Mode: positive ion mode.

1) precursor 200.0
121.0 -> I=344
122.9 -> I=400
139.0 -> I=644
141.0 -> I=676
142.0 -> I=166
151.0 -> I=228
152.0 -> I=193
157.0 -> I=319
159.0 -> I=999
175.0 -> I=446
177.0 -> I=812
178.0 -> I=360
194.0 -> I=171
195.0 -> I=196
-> Likely inorganic or metal-containing ion. This scan alone may not settle the call. Eluted at 369 s.

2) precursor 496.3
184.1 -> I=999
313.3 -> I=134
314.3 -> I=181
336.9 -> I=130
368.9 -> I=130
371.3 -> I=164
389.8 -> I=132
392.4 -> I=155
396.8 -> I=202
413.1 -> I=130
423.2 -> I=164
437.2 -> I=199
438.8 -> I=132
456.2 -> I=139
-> Ion formula probably C24H51NO7P+. This scan alone may not settle the call. Eluted at 371 s.

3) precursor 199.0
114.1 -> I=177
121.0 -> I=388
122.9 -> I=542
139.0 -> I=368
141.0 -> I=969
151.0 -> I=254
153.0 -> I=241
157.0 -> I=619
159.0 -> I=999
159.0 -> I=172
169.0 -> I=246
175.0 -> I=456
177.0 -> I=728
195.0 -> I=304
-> Likely inorganic or metal-containing ion. This scan alone may not settle the call. Eluted at 371 s.

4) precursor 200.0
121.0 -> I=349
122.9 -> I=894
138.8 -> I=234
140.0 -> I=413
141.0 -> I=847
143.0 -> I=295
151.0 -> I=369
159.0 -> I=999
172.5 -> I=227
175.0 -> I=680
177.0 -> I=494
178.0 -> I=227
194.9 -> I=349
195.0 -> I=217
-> Likely inorganic or metal-containing ion. This scan alone may not settle the call. Eluted at 375 s.

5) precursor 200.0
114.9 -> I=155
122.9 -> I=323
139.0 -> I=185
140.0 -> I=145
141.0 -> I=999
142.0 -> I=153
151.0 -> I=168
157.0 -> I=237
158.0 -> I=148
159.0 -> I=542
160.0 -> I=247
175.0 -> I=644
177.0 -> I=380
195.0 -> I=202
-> Likely inorganic or metal-containing ion. This scan alone may not settle the call. Eluted at 377 s.

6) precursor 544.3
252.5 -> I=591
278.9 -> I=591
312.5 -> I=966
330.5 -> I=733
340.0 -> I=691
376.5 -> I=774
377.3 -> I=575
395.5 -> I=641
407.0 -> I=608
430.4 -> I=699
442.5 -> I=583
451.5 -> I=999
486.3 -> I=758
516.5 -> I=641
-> Ion formula probably C28H51NO7P+. This scan alone may not settle the call. Eluted at 387 s.

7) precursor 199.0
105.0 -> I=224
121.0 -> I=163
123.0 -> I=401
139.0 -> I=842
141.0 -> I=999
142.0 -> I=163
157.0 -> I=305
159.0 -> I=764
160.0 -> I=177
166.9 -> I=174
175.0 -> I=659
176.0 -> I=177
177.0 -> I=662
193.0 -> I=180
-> Likely inorganic or metal-containing ion. This scan alone may not settle the call. Eluted at 395 s.

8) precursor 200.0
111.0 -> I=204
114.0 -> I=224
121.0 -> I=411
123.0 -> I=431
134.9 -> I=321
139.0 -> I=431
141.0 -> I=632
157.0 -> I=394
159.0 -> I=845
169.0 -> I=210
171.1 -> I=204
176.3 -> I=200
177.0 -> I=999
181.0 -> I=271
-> Likely inorganic or metal-containing ion. This scan alone may not settle the call. Eluted at 413 s.

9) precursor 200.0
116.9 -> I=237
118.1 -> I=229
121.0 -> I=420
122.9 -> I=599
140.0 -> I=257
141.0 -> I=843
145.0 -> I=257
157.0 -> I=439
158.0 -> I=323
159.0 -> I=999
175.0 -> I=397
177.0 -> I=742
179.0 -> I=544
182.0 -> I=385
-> Likely inorganic or metal-containing ion. This scan alone may not settle the call. Eluted at 416 s.

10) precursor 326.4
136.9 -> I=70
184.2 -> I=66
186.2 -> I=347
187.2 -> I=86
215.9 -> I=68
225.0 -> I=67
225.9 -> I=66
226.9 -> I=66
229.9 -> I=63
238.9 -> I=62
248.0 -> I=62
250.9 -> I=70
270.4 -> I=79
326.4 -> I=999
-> Ion formula probably C22H48N+. This scan alone may not settle the call. Eluted at 417 s.

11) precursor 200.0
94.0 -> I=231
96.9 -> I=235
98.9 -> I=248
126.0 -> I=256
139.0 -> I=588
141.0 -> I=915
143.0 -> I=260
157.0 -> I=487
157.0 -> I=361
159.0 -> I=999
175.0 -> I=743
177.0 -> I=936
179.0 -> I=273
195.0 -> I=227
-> Likely inorganic or metal-containing ion. This scan alone may not settle the call. Eluted at 429 s.

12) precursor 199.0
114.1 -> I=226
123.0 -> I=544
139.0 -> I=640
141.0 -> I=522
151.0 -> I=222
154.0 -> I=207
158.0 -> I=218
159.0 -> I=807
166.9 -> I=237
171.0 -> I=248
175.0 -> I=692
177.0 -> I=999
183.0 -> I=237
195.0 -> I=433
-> Likely inorganic or metal-containing ion. This scan alone may not settle the call. Eluted at 434 s.

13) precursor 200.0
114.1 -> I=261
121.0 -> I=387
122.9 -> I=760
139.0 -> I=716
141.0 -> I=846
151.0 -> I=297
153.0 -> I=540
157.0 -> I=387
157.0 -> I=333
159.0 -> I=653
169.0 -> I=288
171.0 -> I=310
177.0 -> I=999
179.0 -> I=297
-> Likely inorganic or metal-containing ion. This scan alone may not settle the call. Eluted at 437 s.

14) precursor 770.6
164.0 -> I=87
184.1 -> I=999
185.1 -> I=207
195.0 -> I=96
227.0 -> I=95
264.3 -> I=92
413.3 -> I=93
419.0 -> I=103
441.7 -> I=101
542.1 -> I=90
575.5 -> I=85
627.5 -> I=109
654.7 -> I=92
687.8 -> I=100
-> Ion formula probably C44H85NO7P+. This scan alone may not settle the call. Eluted at 446 s.

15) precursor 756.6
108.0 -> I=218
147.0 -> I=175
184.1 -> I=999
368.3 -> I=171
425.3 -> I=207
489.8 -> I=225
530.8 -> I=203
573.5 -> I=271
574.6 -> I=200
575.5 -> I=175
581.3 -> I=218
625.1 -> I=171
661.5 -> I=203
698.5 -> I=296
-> Ion formula probably C42H79NO8P+. This scan alone may not settle the call. Eluted at 463 s.

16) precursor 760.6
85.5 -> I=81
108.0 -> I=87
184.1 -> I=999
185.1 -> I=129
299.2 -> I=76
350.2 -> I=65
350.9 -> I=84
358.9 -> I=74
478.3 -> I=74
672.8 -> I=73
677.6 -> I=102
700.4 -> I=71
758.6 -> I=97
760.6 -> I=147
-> Likely the lipid PC 34:1 (C42H82NO8P, [M+H]+). This scan alone may not settle the call. Eluted at 464 s.

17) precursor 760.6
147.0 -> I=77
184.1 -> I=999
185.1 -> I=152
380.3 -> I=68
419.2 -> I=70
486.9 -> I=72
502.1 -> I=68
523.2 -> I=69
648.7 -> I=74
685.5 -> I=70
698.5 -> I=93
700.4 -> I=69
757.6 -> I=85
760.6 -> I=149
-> The ion is C42H83NO8P+. This scan alone may not settle the call. Eluted at 467 s.

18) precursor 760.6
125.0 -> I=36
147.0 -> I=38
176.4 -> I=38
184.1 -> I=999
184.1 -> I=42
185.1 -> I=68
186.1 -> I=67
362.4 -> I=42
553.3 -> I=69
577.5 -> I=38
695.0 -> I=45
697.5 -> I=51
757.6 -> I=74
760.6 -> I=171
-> Lipid PC 34:1 (C42H82NO8P, [M+H]+); chains and positions are not fixed. This scan alone may not settle the call. Eluted at 475 s.

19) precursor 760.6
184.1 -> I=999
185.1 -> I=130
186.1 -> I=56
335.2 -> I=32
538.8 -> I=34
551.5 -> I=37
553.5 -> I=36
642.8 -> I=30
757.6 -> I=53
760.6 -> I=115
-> Likely the lipid PC 34:1 (C42H82NO8P, [M+H]+). This scan alone may not settle the call. Eluted at 477 s.

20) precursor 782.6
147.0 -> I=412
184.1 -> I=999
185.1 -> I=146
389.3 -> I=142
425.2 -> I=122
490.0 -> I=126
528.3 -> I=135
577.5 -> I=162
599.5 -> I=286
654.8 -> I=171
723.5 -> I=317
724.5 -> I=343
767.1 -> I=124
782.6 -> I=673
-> The ion is C44H81NO8P+. This scan alone may not settle the call. Eluted at 478 s.

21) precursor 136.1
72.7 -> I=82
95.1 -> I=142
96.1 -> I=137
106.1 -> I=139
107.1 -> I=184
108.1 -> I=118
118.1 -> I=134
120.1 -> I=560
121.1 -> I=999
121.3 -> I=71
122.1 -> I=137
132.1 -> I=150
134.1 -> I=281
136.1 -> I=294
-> Ion formula probably C9H14N+. This scan alone may not settle the call. Eluted at 506 s.

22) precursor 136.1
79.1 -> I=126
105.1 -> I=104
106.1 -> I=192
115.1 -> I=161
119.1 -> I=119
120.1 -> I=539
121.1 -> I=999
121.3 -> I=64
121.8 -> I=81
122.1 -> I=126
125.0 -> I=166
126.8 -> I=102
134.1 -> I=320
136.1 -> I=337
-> Ion formula probably C9H14N+. This scan alone may not settle the call. Eluted at 507 s.

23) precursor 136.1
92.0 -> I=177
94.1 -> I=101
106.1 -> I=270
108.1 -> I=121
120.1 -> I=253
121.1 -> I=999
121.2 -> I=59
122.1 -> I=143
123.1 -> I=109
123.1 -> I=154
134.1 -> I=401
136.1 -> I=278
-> The ion is C9H14N+. This scan alone may not settle the call. Eluted at 509 s.

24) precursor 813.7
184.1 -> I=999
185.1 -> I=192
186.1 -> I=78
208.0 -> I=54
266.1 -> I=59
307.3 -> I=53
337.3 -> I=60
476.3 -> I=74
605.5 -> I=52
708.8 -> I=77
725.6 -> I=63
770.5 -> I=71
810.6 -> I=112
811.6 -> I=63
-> Likely formula C47H93N2O6P ([M+H]+, ion C47H94N2O6P+). This scan alone may not settle the call. Eluted at 519 s.

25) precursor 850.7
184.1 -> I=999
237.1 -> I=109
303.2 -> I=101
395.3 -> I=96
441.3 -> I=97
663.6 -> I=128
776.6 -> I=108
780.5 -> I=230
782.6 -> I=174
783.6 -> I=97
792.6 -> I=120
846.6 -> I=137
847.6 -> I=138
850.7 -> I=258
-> Ion formula probably C50H93NO7P+. The call may need more than this one scan. Eluted at 532 s.

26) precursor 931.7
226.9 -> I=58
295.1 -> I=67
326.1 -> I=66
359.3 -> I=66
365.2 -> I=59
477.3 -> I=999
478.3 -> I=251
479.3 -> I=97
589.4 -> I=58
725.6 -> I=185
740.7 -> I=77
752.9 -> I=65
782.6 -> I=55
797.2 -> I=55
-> Likely formula C26H46O6 ([2M+Na]+, ion C52H92NaO12+). This ion alone may not settle the call. Eluted at 533 s.

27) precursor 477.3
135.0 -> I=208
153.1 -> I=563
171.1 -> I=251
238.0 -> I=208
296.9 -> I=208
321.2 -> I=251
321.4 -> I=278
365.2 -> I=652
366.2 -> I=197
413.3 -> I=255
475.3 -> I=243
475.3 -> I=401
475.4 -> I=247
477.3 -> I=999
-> Ion formula probably C26H46NaO6+. This scan alone may not settle the call. Eluted at 534 s.

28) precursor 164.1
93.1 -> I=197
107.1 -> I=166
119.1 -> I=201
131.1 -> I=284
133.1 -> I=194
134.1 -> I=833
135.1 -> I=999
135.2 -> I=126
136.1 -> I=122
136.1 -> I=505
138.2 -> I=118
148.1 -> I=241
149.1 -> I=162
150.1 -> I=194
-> The ion is C11H18N+. This scan alone may not settle the call. Eluted at 555 s.

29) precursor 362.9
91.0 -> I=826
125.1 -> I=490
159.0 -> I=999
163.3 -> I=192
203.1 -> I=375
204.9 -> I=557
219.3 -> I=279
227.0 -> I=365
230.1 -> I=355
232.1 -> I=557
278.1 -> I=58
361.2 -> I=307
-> Likely inorganic or metal-containing ion. This scan alone may not settle the call. Eluted at 556 s.

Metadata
Source: Homo sapiens
Instrument: maXis
Preparation in this study: Sputum extracted sequentially with ethyl acetate then methanol, dried and redissolved in methanol. Bruker maXis qTOF, water/acetonitrile gradient with 0.1% formic acid, 840 s run, positive ion data-dependent MS/MS.
Material: sputum
Method: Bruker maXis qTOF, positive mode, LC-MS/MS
Clinical group: cystic fibrosis
Extract: ethyl acetate then methanol
Project: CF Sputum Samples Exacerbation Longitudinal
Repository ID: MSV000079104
